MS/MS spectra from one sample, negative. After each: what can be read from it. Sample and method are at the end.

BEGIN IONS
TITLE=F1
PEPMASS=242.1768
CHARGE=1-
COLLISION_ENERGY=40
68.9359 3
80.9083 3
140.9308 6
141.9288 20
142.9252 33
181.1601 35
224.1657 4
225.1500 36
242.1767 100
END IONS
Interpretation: Best ion formula, uncertain: C13H24NO3-. A better scan would help confirm this. Confidence 0.74. Retention time: 10.8 min.
Peaks: m/z 242.1767 C13H24NO3- precursor; m/z 225.1500 C13H21O3-; m/z 224.1657 C13H22NO2-; m/z 181.1601 C12H21O-
Chance of each structure for C13H25NO3 [M-H]-: Val-C8:0, CCCCCCCC(=O)NC(C(=O)O)C(C)C, p=8%; 2-amino-4-oxotridecanoic acid, CCCCCCCCCC(=O)CC(N)C(=O)O, p=3%; N-Undecanoylglycine, CCCCCCCCCCC(=O)NCC(=O)O, p=3%; other, p=86%

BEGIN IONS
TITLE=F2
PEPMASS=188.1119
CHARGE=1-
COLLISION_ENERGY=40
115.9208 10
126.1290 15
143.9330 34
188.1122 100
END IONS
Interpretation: Best ion formula, uncertain: C9H18NOS-. Retention time: 11.0 min.

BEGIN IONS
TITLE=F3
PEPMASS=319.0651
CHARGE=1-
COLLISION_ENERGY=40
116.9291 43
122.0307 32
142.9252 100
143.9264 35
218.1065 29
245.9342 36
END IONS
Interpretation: Reads as inorganic or metal-containing ion. Confidence 0.65. Retention time: 11.3 min.

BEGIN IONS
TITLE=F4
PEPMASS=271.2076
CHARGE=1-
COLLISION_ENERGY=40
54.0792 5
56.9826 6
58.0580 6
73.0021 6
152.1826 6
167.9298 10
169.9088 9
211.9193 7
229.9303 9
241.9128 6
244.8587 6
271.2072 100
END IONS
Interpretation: Composition C19H27O-; not identified further. Possibly formed in the source. Retention time: 11.5 min.

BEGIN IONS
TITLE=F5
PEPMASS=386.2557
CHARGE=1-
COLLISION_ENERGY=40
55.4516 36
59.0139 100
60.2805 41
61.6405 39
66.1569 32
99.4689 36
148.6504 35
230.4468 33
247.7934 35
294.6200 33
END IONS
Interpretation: Best ion formula, uncertain: C20H36NO6-. A better scan would help confirm this. Much of the strong signal is not assigned to this ion. Retention time: 11.6 min.

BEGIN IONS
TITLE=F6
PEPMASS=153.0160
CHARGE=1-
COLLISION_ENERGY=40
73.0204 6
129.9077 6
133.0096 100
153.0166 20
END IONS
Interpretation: Best ion formula, uncertain: C8H3F2O-. Confidence 0.59. Retention time: 11.7 min.

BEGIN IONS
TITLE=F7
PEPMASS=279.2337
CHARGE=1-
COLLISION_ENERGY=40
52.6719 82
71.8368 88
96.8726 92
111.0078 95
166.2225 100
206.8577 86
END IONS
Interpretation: Best ion formula, uncertain: C18H31O2-. Much of the strong signal is not assigned to this ion. Retention time: 11.9 min.

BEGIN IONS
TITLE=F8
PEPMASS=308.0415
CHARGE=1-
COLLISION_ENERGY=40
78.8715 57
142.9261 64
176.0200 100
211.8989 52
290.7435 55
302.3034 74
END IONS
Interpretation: Reads as inorganic or metal-containing ion. Confidence 0.65. Retention time: 12.0 min.

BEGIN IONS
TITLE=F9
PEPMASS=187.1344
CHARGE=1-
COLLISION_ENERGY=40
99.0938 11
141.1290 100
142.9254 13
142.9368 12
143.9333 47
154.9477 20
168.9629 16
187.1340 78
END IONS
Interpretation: Composition C10H19O3-; not identified further. Retention time: 12.0 min.

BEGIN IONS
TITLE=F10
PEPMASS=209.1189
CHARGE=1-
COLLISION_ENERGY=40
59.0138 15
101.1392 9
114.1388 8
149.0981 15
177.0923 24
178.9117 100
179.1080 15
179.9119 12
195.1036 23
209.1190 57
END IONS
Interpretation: Best ion formula, uncertain: C12H17O3-. The spectrum may be mixed. Retention time: 12.2 min.

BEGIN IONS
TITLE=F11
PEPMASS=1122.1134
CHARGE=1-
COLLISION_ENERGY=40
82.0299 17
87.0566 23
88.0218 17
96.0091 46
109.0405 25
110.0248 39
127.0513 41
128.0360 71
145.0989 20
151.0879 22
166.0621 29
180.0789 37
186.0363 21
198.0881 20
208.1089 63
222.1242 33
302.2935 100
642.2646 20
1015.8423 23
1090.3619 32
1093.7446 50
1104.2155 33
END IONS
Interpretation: Unknown. The spectrum may be mixed. Retention time: 12.3 min.

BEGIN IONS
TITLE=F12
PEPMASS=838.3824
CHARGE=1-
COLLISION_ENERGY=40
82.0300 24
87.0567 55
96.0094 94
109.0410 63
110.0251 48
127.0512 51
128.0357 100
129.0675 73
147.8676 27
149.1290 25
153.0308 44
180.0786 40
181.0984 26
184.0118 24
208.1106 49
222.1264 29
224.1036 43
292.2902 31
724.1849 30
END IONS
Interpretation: Unknown. The spectrum may be mixed. Retention time: 12.3 min.

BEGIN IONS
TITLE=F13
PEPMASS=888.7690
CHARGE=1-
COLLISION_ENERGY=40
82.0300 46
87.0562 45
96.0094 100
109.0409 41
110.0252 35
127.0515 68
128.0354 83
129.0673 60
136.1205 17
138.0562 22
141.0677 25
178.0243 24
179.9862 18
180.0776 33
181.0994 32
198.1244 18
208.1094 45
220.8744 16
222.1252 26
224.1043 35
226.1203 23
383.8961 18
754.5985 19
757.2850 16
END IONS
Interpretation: No confident match or formula. The spectrum may be mixed. Retention time: 12.3 min.

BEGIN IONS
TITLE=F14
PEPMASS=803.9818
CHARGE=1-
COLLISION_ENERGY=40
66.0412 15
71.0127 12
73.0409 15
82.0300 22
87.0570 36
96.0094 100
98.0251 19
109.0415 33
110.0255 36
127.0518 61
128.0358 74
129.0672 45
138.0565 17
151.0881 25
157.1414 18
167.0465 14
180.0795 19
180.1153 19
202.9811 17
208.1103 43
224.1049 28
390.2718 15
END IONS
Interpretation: Not annotated. The spectrum may be mixed. Retention time: 12.3 min.

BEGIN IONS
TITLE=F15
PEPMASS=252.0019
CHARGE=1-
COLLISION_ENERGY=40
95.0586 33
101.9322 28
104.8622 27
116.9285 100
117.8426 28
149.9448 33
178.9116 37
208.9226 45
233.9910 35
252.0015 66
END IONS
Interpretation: Reads as inorganic or metal-containing ion. Confidence 0.65. The spectrum may be mixed. Retention time: 12.3 min.

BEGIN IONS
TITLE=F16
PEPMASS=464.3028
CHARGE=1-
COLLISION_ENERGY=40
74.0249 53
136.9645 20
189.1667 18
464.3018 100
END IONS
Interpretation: Likely formula C26H43NO6 ([M-H]-, ion C26H42NO6-). Class: Steroids and steroid derivatives. Confidence 0.76. Retention time: 12.5 min.
Peaks: m/z 464.3018 C26H42NO6- precursor; m/z 74.0249 C2H4NO2-
Chance of each structure for C26H43NO6 [M-H]-: CC(CCC(=O)NCC(=O)O)C1CCC2C3C(O)CC4CC(O)CCC4(C)C3CC(C)C12O, p=23%; CC(CCC(=O)NCC(=O)O)C1CCC2C3CC(O)C4C(O)CCCC4(C)C3CC(O)C12C, p=8%; CC(CCC(=O)NCC(=O)O)C1CCC2C3CC(O)C4CC(O)CCC4(C)C3CC(O)C12C, p=8%; glycohyocholic acid, CC(CCC(=O)NCC(=O)O)C1CCC2C3C(O)C(O)C4CC(O)CCC4(C)C3CCC12C, p=7%; CC(CCC(=O)NCC(=O)O)C1CCC2C3(O)CCC4CC(O)CCC4(C)C3CC(O)C12C, p=4%; other, p=50%

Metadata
Source: Mus musculus
Mass spectrometer: Thermo Q Exactive HF hybrid Orbitrap
Preparation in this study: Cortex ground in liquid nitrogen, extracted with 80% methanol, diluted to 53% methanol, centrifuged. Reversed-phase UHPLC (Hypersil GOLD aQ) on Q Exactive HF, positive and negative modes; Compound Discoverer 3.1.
Strain: C57 (wild-type control for Shank3b)
Genotype: wild type
Material: anterior cingulate cortex
Run details: treatment: WT; sample source: Anterior Cingulate Cortex
Study: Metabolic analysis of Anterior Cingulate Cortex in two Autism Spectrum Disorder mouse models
